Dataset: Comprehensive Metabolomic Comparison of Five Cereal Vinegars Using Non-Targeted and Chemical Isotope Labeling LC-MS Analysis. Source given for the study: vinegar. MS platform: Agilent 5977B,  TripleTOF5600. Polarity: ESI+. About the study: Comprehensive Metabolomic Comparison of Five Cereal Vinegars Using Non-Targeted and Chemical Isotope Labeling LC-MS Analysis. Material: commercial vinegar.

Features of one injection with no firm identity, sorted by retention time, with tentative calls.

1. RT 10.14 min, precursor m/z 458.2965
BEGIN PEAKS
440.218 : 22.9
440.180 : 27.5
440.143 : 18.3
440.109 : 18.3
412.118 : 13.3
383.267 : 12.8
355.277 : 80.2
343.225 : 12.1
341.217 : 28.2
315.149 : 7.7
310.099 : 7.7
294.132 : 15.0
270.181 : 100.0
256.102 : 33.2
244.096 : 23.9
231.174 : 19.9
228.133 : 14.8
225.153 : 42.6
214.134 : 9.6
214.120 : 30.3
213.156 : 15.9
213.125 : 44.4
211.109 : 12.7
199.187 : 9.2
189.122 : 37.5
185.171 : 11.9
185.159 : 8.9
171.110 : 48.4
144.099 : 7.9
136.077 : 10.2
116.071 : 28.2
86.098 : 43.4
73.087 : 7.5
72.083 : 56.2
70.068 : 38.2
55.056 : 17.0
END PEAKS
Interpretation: Tentative composition C21H40N5O6+.

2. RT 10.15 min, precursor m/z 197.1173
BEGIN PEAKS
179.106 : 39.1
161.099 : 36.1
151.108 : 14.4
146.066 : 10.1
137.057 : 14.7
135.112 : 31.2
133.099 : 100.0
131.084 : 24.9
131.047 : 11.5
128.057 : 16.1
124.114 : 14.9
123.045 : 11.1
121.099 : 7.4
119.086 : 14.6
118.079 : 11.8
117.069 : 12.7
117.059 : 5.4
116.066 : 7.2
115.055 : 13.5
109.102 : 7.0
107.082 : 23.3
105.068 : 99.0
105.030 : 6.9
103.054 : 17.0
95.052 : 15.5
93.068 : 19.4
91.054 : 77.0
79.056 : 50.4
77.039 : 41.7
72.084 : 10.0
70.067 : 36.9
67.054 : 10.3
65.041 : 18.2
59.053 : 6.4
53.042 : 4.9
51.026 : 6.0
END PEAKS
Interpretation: Ion formula C11H17O3+; adduct and structure open. A better scan would help confirm this.

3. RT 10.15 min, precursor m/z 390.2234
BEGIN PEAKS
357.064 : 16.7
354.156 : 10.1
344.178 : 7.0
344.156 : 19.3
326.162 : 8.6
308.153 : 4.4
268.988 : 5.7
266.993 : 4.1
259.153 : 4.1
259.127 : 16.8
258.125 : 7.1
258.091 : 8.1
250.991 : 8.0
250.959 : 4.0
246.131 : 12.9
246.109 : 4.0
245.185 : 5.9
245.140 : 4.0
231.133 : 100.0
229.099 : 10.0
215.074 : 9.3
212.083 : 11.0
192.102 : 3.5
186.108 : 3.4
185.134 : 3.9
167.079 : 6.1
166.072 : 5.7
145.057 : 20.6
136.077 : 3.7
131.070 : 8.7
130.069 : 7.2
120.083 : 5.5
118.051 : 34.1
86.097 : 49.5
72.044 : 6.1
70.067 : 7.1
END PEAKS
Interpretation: Tentative composition C17H32N3O7+. (p = 0.54).
Peaks:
344.156 = C15H24N2O7+•
326.162 = C16H24NO6+
259.153 = C13H23O5+
245.185 = C12H25N2O3+
231.133 = C10H19N2O4+
166.072 = C5H12NO5+
131.070 = C6H11O3+
118.051 = C4H8NO3+
86.097 = C5H12N+
72.044 = C3H6NO+

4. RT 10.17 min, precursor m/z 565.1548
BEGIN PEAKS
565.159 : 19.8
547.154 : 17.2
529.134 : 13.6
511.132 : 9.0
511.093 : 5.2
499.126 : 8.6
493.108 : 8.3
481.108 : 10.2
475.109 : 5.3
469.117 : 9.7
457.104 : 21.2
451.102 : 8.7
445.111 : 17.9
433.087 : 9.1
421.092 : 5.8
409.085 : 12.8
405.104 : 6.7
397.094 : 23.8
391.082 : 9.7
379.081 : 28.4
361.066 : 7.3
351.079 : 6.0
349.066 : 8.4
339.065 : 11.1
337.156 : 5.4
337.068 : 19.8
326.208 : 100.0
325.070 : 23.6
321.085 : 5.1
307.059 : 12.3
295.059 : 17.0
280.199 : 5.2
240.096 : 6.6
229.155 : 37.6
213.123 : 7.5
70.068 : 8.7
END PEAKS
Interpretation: Ion formula C26H29O14+; adduct and structure open. A better scan would help confirm this. Much of the strong signal is not assigned to this ion.

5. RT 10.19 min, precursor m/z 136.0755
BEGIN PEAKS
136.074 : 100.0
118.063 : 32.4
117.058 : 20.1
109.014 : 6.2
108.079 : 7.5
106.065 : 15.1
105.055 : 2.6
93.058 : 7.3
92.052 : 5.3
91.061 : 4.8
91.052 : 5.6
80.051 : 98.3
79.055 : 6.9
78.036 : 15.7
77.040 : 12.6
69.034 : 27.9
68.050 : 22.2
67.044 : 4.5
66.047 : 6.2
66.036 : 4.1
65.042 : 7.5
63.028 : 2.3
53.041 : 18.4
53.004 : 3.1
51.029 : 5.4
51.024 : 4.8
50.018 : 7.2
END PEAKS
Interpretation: Losses from the precursor: CH2O to 106.065. Small ions: 106.065 C7H8N+, 80.051 C5H6N+, 79.055 C6H7+, 68.050 C4H6N+.

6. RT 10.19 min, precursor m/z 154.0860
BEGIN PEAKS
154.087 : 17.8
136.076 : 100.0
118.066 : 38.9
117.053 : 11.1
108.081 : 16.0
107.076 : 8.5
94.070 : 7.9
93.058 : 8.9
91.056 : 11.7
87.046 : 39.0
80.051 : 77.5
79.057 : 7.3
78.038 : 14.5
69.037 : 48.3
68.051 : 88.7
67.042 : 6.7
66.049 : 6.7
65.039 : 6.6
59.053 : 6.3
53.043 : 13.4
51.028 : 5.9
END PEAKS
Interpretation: Ion formula C8H12NO2+; adduct and structure open. Another ion of the same compound would help confirm this.

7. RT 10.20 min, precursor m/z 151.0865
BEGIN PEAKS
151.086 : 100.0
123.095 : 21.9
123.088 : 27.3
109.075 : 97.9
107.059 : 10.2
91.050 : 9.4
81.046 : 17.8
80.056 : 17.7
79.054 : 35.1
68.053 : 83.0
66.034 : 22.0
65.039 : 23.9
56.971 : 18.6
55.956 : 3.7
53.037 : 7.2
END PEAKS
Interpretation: Tentative composition C8H11N2O+. The call may need more than this one scan.

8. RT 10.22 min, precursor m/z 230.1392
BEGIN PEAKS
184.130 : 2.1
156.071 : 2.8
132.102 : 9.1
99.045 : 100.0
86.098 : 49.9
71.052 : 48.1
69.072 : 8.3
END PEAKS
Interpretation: Tentative composition C11H20NO4+. Another ion of the same compound would help confirm this. (p = 0.85).
Peaks:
132.102 = C6H14NO2+
99.045 = C5H7O2+

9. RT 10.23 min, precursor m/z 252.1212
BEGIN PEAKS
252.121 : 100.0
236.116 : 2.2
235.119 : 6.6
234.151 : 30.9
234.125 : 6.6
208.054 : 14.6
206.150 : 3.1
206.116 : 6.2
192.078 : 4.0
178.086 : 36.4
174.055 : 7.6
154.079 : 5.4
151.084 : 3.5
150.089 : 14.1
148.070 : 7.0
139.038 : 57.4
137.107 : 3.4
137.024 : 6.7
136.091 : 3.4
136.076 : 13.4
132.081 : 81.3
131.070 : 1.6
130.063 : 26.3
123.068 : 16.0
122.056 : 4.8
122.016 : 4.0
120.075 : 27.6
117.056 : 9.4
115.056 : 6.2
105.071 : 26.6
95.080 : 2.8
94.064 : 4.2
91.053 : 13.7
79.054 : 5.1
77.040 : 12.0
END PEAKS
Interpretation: Ion C11H19NNaO4+, likely [M+Na]+ of C11H19NO4; structure open. Likely class: Carboxylic acids and derivatives. Another ion of the same compound would help confirm this. (p = 0.82).
Peaks:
252.121 = precursor
206.116 = C10H17NNaO2+
178.086 = C10H12NO2+
150.089 = C7H13NNaO+
139.038 = C5H8NaO3+
137.024 = C7H5O3+
136.076 = C8H10NO+
132.081 = C9H10N+
130.063 = C7H9NNa+
123.068 = C7H9NO+•
122.056 = C5H9NNaO+
117.056 = C8H7N+•
94.064 = C4H9NNa+
91.053 = C7H7+
79.054 = C6H7+

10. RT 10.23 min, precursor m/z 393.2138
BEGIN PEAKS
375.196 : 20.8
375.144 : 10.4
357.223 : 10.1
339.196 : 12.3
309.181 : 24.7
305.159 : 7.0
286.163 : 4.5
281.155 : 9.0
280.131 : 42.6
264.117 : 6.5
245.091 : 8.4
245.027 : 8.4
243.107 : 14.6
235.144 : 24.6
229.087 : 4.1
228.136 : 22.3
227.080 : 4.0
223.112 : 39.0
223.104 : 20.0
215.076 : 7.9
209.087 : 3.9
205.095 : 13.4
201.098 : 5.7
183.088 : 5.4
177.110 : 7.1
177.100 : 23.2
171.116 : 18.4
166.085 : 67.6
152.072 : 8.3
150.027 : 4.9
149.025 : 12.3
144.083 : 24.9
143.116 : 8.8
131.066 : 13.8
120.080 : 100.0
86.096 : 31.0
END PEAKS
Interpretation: Tentative composition C19H29N4O5+. (p = 0.57).
Peaks:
309.181 = C16H25N2O4+
305.159 = C15H21N4O3+
245.091 = C13H13N2O3+
243.107 = C9H15N4O4+
235.144 = C13H19N2O2+
229.087 = C14H13O3+
223.112 = C16H15O+
223.104 = C6H15N4O5+
215.076 = C7H11N4O4+
201.098 = C7H13N4O3+
183.088 = C7H11N4O2+
171.116 = C13H15+
120.080 = C8H10N+
86.096 = C5H12N+

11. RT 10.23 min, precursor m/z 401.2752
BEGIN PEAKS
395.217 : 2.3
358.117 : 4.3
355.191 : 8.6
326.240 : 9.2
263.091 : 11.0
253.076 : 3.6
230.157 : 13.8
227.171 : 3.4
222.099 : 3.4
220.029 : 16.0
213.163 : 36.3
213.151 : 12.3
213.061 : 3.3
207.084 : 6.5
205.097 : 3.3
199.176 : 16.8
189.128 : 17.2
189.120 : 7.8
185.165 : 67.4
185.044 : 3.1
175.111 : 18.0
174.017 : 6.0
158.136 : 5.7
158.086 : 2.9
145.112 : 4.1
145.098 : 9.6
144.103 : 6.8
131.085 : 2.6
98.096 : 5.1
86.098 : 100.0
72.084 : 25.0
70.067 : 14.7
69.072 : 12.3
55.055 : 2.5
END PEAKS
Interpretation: Tentative composition C19H37N4O5+.

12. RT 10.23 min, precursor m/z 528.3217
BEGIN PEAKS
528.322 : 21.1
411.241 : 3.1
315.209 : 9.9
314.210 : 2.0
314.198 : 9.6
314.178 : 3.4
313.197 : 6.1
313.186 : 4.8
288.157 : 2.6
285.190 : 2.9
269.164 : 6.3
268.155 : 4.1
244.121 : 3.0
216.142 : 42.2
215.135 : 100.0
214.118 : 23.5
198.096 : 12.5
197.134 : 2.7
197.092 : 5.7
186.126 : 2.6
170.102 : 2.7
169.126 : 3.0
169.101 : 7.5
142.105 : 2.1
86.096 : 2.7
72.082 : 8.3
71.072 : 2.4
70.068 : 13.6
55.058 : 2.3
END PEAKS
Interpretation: Small ions: 169.101 C13H13+, 72.082 C4H10N+.

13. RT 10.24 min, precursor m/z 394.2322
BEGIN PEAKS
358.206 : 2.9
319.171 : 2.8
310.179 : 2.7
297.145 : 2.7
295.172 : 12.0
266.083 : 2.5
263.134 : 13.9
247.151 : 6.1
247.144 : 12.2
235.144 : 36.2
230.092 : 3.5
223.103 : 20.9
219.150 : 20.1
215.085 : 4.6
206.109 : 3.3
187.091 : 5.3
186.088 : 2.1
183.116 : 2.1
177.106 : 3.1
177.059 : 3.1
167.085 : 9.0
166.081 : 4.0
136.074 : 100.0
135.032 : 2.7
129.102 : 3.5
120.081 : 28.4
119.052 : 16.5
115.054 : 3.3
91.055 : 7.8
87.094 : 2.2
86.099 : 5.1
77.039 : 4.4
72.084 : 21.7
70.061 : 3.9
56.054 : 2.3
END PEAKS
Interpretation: Ion C20H32N3O5+, likely [M+H]+ of C20H31N3O5; structure open. (p = 0.80).
Peaks:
247.144 = C14H19N2O2+
235.144 = C13H19N2O2+
219.150 = C13H19N2O+
215.085 = C17H11+
167.085 = C13H11+
166.081 = C4H12N3O4+
120.081 = C8H10N+
91.055 = C7H7+
77.039 = C6H5+
Possible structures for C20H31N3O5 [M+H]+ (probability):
0.13 Tyr-Val-Ile, CCC(C)C(NC(=O)C(NC(=O)C(N)Cc1ccc(O)cc1)C(C)C)C(=O)O
0.13 Tyr-Val-Leu, CC(C)CC(NC(=O)C(NC(=O)C(N)Cc1ccc(O)cc1)C(C)C)C(=O)O
0.06 Tyr-Leu-Val, CC(C)CC(NC(=O)C(N)Cc1ccc(O)cc1)C(=O)NC(C(=O)O)C(C)C
0.05 Tyr-Ile-Val, CCC(C)C(NC(=O)C(N)Cc1ccc(O)cc1)C(=O)NC(C(=O)O)C(C)C
0.04 Val-Tyr-Ile, CCC(C)C(NC(=O)C(Cc1ccc(O)cc1)NC(=O)C(N)C(C)C)C(=O)O
0.59 other

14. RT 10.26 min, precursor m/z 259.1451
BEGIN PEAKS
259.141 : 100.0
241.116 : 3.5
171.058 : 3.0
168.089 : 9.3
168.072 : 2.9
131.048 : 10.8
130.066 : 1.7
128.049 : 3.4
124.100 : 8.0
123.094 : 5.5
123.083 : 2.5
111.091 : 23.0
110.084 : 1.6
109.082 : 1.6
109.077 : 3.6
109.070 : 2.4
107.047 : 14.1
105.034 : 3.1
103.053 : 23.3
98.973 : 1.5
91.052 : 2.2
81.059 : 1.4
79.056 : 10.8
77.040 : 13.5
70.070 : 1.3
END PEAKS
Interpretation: Small ions: 130.066 C9H8N+, 128.049 C9H6N+.

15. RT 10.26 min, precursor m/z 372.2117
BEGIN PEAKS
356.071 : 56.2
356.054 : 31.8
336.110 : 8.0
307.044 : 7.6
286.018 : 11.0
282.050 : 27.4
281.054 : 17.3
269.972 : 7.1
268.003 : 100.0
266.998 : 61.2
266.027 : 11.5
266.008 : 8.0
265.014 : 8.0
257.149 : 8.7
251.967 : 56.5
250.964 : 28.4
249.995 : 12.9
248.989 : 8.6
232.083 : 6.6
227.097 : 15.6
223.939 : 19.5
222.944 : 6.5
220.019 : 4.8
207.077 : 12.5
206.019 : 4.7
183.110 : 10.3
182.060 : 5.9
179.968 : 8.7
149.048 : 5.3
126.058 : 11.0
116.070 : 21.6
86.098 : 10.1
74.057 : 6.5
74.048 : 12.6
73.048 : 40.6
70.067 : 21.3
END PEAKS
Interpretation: Small ions: 116.070 C5H10NO2+, 86.098 C5H12N+.

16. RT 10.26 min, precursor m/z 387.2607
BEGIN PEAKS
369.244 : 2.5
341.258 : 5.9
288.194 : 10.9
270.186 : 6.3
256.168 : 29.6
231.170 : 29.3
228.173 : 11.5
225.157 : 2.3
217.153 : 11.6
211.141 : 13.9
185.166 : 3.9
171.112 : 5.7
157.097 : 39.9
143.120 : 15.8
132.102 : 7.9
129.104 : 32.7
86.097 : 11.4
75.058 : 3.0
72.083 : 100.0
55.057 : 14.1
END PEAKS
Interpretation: Ion C18H35N4O5+, likely [M+H]+ of C18H34N4O5; structure open. Likely class: Polypeptides. (p = 0.95).
Peaks:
231.170 = C11H23N2O3+
228.173 = C16H22N+
217.153 = C10H21N2O3+
211.141 = C6H19N4O4+
171.112 = C8H15N2O2+
157.097 = C7H13N2O2+
132.102 = C6H14NO2+
129.104 = C6H13N2O+
86.097 = C5H12N+
Possible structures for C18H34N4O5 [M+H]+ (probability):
0.08 CCC(C)C(NC(=O)C(NC(=O)C(NC(=O)CN)C(C)C)C(C)C)C(=O)O (in silico)
0.03 CC(C)CC(NC(=O)C(NC(=O)C(NC(=O)CN)C(C)C)C(C)C)C(=O)O (in silico)
0.89 other
